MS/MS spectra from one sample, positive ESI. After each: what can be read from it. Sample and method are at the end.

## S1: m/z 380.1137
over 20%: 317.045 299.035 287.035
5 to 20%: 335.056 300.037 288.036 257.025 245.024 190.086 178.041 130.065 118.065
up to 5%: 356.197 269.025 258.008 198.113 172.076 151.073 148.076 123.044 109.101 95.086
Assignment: Small ions: 130.065 C9H8N+, 118.065 C8H8N+. Retention 1.8 min.

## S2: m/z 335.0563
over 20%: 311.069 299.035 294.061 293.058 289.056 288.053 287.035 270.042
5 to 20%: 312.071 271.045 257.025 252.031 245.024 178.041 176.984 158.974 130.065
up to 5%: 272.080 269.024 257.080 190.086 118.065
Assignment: C13H17Cl2N2O4+; most likely C13H16Cl2N2O4 as [M+H]+. No structure assigned. Retention 1.8 min.

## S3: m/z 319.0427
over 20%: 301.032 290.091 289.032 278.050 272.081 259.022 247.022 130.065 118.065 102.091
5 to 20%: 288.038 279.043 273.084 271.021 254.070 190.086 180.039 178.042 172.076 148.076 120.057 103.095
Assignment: Ion formula probably C13H12NaO8+. A better scan would help confirm this. Some main peaks are unassigned, so the spectrum may be mixed. Retention 1.8 min.

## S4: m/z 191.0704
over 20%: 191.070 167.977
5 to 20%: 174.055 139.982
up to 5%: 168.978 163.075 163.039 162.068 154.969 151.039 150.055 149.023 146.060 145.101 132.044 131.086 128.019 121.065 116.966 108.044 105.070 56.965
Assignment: Ion formula probably C11H11O3+. A better scan would help confirm this. Retention 1.8 min.

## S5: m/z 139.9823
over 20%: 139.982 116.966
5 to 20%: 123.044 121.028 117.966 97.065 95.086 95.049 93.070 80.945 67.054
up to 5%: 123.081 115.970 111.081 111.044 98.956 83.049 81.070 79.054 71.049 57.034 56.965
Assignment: No annotation. Retention 1.9 min.

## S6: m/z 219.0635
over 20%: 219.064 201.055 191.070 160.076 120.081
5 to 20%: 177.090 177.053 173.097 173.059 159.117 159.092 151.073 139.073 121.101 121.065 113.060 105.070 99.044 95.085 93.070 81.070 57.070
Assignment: Mass differences fit C2H2O to 177.053, CH2O2 to 173.059. Small ions: 121.065 C8H9O+, 113.060 C6H9O2+, 105.070 C8H9+, 99.044 C5H7O2+, 95.085 C7H11+, 93.070 C7H9+, 81.070 C6H9+, 57.070 C4H9+. Retention 1.9 min.

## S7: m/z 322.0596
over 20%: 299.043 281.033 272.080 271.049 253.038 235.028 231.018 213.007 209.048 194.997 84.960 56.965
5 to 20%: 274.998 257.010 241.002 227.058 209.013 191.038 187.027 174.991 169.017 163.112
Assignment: Probably not a sample metabolite as such: calcium adduct ion, CaC13H16NO6+. Retention 1.9 min.

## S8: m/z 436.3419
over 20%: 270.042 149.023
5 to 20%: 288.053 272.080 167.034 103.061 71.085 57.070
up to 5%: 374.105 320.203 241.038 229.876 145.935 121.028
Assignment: Ion formula C26H46NO4+; adduct and structure open. A better scan would help confirm this. Retention 1.9 min.
Fragment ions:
- 167.034 C8H7O4+
- 149.023 C8H5O3+
- 121.028 C7H5O2+
- 71.085 C5H11+
- 57.070 C4H9+
Structure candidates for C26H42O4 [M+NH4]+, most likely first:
- Dinonyl phthalate, CCCCCCCCCOC(=O)c1ccccc1C(=O)OCCCCCCCCC 0.17
- 2-octadecoxycarbonylbenzoic acid, CCCCCCCCCCCCCCCCCCOC(=O)c1ccccc1C(=O)O 0.07
- Octyl decyl phthalate, CCCCCCCCCCOC(=O)c1ccccc1C(=O)OCCCCCCCC 0.07
- 1-O-heptyl 2-O-undecyl benzene-1,2-dicarboxylate, CCCCCCCCCCCOC(=O)c1ccccc1C(=O)OCCCCCCC 0.05
- 2-O-heptan-4-yl 1-O-undecyl benzene-1,2-dicarboxylate, CCCCCCCCCCCOC(=O)c1ccccc1C(=O)OC(CCC)CCC 0.04
- something else 0.60

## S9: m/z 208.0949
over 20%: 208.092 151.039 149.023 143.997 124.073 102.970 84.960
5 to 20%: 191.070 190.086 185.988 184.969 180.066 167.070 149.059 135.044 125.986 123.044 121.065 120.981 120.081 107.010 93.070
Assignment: Ion formula probably C9H15NNaO3+. This ion alone may not settle the call. Retention 2.0 min.

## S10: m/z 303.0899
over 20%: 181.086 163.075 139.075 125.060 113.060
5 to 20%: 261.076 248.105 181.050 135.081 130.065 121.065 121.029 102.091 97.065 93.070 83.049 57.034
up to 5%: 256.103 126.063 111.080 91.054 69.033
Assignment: Small ions: 135.081 C9H11O+, 130.065 C9H8N+, 125.060 C7H9O2+, 121.065 C8H9O+, 113.060 C6H9O2+, 102.091 C5H12NO+, 97.065 C6H9O+, 93.070 C7H9+, 83.049 C5H7O+, 57.034 C3H5O+. Formula candidates: C13H19O6S+ (score 0.18, explains 77%). Retention 2.0 min.

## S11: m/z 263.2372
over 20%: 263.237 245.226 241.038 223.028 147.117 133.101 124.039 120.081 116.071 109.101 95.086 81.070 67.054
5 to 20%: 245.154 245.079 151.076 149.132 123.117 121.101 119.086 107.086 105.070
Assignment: Mass differences fit H2O to 245.226. Small ions: 149.132 C11H17+, 147.117 C11H15+, 133.101 C10H13+, 123.117 C9H15+, 121.101 C9H13+, 119.086 C9H11+, 109.101 C8H13+, 107.086 C8H11+, 105.070 C8H9+, 95.086 C7H11+, 81.070 C6H9+, 67.054 C5H7+. Retention 2.0 min.

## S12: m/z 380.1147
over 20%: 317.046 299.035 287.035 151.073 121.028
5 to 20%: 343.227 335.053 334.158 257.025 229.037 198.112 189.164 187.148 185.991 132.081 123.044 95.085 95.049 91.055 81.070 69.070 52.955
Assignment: Small ions: 132.081 C9H10N+, 123.044 C7H7O2+, 95.085 C7H11+, 95.049 C6H7O+, 91.055 C7H7+, 81.070 C6H9+, 69.070 C5H9+. Retention 2.0 min.

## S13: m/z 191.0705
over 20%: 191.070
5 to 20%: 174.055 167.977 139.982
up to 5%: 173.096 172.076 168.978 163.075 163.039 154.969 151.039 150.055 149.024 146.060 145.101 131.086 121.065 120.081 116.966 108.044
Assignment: Ion formula probably C11H11O3+. A better scan would help confirm this. Retention 2.0 min.

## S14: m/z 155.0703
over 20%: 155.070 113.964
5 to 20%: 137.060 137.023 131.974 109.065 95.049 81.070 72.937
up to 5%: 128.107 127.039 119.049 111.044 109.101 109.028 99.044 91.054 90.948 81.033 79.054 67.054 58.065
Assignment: C8H11O3+; most likely C8H10O3 as [M+H]+. No structure assigned. Retention 2.0 min.
Fragment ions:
- 155.070 C8H11O3+ (precursor)
- 137.060 C8H9O2+ (H2O lost)
- 127.039 C6H7O3+ (C2H4 lost)
- 119.049 C8H7O+ (2 H2O lost)
- 111.044 C6H7O2+ (C2H4O lost)
- 109.065 C7H9O+ (CH2O2 lost)
- 109.028 C6H5O2+ (C2H6O lost)
- 99.044 C5H7O2+ (C3H4O lost)
- 95.049 C6H7O+ (C2H4O2 lost)
- 91.054 C7H7+ (CH2O2 + H2O lost)
- 81.070 C6H9+ (C2H2O3 lost)
- 81.033 C5H5O+ (C3H6O2 lost)
- 79.054 C6H7+ (C2H4O3 lost)
- 67.054 C5H7+ (C3H4O3 lost)

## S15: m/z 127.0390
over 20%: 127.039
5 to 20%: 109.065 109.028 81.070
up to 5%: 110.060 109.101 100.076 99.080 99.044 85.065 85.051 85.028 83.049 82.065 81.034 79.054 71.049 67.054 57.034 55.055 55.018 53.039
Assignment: Ion formula C6H7O3+; adduct and structure open. Retention 2.0 min.

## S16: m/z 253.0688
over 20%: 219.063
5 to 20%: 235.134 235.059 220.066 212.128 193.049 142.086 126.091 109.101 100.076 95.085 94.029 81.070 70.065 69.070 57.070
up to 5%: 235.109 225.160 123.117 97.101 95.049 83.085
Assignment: Ion formula probably C10H14NaO6+. This ion alone may not settle the call. Retention 2.0 min.

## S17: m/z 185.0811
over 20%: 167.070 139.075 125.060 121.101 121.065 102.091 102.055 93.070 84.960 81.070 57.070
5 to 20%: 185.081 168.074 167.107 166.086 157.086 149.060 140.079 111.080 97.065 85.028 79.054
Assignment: C9H13O4+; most likely C9H12O4 as [M+H]+. No structure assigned. Retention 2.1 min.
Fragment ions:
- 185.081 C9H13O4+ (precursor)
- 167.070 C9H11O3+ (H2O lost)
- 157.086 C8H13O3+ (CO lost)
- 149.060 C9H9O2+ (2 H2O lost)
- 139.075 C8H11O2+ (CH2O2 lost)
- 125.060 C7H9O2+ (C2H4O2 lost)
- 121.065 C8H9O+ (CH2O2 + H2O lost)
- 111.080 C7H11O+ (C2H2O3 lost)
- 97.065 C6H9O+ (C3H4O3 lost)
- 93.070 C7H9+ (C2H4O4 lost)
- 85.028 C4H5O2+ (C5H8O2 lost)
- 81.070 C6H9+ (C3H4O4 lost)
- 79.054 C6H7+ (C3H6O4 lost)
- 57.070 C4H9+ (C5H4O4 lost)

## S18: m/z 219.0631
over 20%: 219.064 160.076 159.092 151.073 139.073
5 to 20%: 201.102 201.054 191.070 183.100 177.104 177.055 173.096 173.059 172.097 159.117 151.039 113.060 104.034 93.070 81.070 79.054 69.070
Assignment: Ion formula probably C10H12NaO4+. Retention 2.1 min.

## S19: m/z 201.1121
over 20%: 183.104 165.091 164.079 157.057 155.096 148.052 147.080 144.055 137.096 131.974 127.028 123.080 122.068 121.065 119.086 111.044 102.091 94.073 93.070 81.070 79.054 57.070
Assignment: C10H17O4+; most likely C10H16O4 as [M+H]+. No structure assigned. Retention 2.1 min.

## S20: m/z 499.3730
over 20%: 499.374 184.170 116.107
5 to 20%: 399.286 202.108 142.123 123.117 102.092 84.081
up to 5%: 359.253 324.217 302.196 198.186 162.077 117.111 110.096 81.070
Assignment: Ion formula probably C27H51N2O6+. Retention 2.1 min.
Fragment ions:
- 499.374 C27H51N2O6+ (precursor)
- 399.286 C21H39N2O5+ (C6H12O lost)
- 302.196 C15H28NO5+ (C12H23NO lost)
- 202.108 C9H16NO4+
- 184.170 C11H22NO+
- 142.123 C8H16NO+
- 123.117 C9H15+
- 116.107 C6H14NO+
- 102.092 C5H12NO+
- 84.081 C5H10N+
Structure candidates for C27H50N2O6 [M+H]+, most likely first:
- CCCON1C(C(C)C)CC(OC(=O)CC(=O)OC2CC(C(C)C)N(OC)C(C)(C)C2)CC1(C)C 0.12
- CCCON1C(C)(C)CC(OC(=O)CC(=O)OC2CC(C)(C)N(OCCC)C(C)(C)C2)CC1(C)C 0.08
- CC1(C)CC(OC(=O)CCCC(=O)OC2CC(C)(C)N(CCO)C(C)(C)C2)CC(C)(C)N1CCO (in silico) 0.03
- something else 0.77

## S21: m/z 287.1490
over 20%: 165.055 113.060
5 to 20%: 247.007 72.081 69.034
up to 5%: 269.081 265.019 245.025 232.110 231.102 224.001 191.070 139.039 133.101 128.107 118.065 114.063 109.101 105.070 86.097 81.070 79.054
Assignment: Tentatively C=C(C)C(=O)OCCOCCOCCOC(=O)C(=C)C (C14H22O6, [M+H]+). Likely class: Carboxylic acids and derivatives. Retention 2.2 min.
Fragment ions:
- 113.060 C6H9O2+ (C8H14O4 lost)
- 69.034 C4H5O+
Structure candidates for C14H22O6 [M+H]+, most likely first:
- C=C(C)C(=O)OCCOCCOCCOC(=O)C(=C)C 0.67
- something else 0.33

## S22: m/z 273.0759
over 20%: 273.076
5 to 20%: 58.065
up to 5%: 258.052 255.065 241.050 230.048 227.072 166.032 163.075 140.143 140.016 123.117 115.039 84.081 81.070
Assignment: Ion formula probably C15H13O5+. Retention 2.2 min.

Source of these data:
Sample origin: Alternaria
Acquired on: Q Exactive
Run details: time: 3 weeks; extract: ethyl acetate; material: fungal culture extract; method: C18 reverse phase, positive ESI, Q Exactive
Study: Chemical and Genetic Fungal Diversity
Keywords: LCMS, ALTERNARIA
